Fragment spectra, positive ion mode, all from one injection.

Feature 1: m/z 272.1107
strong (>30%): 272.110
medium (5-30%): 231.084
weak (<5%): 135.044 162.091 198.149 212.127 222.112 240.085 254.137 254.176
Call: Losses from the precursor: CH4O to 240.085. Elutes at 0.6 min.

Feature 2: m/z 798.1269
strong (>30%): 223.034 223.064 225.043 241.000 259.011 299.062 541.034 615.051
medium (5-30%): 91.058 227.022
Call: Likely siloxane background ion. Estimated probability 0.95. Elutes at 12.1 min.

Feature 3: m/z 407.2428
strong (>30%): 129.091 [C7H13O2+] 149.023 [C8H5O3+]
medium (5-30%): 93.070 [C7H9+] 97.066 [C6H9O+] 107.086 [C8H11+] 109.102 [C8H13+] 123.117 [C9H15+] 171.117 [C13H15+] 225.128 375.196
Call: C23H35O6+; most likely C23H34O6 as [M+H]+. No structure assigned. Estimated probability 0.88. Elutes at 11.0 min.

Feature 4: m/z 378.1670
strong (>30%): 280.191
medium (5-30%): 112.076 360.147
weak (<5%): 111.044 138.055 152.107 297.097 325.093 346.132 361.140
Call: Losses from the precursor: H3PO4 to 280.191. Fragments with one fitting formula: 112.076 C6H10NO+. Elutes at 3.4 min.

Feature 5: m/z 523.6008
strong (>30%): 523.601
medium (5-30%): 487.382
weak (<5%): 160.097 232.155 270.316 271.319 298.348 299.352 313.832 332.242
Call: Tentative composition C36H76N+. The selected precursor is its M+1 isotope peak. Elutes at 12.2 min.

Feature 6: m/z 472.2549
strong (>30%): 229.123 [C15H17O2+] 271.133 285.149 313.144 331.155 345.170 [C20H25O5+] 363.181 [C20H27O6+] 373.164 391.175 423.207
Call: C23H38NO9+; most likely C23H34O9 as [M+NH4]+. No structure assigned. Estimated probability 0.93. Elutes at 9.8 min.

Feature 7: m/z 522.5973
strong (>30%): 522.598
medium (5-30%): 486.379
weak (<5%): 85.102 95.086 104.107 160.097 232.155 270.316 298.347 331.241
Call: Tentative composition C36H76N+. Elutes at 12.3 min.

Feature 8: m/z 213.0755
strong (>30%): 139.003 157.013 [C6H5O5+ (C4H8 lost)]
medium (5-30%): 111.008 [C5H3O3+]
weak (<5%): 88.076 129.019 [C5H5O4+ (C5H8O lost)]
Call: C10H13O5+; most likely C10H12O5 as [M+H]+. No structure assigned. Estimated probability 0.78. Elutes at 10.8 min.
Structure candidates for C10H12O5 [M+H]+, most likely first: 0.08 butyl 2-(2,5-dioxofuran-3-yl)acetate, CCCCOC(=O)CC1=CC(=O)OC1=O; 0.04 5-butoxycarbonylfuran-2-carboxylic acid, CCCCOC(=O)c1ccc(C(=O)O)o1; 0.04 CC(C)COC(=O)C=C1C=C(O)C(=O)O1; 0.84 not listed

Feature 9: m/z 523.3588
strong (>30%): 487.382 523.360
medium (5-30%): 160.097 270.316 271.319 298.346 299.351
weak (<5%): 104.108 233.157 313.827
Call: Fragments with one fitting formula: 160.097 C7H14NO3+, 104.108 C5H14NO+. Elutes at 12.3 min.

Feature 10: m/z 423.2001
strong (>30%): 229.122 [C15H17O2+] 243.138 [C16H19O2+] 253.123 271.133 [C17H19O3+] 285.149 [C18H21O3+] 299.128 313.144 [C19H21O4+] 331.154 391.174 423.203 [C22H31O8+ precursor]
Call: C22H31O8+; most likely C22H30O8 as [M+H]+. No structure assigned. Estimated probability 0.86. Elutes at 9.8 min.

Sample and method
Source given for the study: environmental samples
MS platform: Q Exactive
Preparation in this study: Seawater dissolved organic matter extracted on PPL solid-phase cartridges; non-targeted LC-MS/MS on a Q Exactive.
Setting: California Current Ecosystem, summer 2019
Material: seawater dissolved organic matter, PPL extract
Extract: PPL solid-phase extraction
Project: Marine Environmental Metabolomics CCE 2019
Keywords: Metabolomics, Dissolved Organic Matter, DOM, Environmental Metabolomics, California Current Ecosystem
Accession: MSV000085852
